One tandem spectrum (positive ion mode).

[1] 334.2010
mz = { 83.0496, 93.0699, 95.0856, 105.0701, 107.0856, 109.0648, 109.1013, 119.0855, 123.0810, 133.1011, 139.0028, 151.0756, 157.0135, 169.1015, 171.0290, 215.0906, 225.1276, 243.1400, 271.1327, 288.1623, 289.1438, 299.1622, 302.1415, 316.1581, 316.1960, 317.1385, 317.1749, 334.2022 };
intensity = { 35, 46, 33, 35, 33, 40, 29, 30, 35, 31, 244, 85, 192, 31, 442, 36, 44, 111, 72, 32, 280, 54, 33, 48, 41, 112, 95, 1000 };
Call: The ion is C19H28NO4+. This scan alone may not settle the call. It comes off at 7.9 min.

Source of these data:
Source given for the study: environmental samples
MS platform: Q Exactive
Study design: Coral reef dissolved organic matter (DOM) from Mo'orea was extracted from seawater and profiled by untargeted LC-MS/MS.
Material: seawater DOM (PPL extract)
Setting: coral reef, Mo'orea
Method: Q Exactive LC-MS/MS, PPL extract
Project: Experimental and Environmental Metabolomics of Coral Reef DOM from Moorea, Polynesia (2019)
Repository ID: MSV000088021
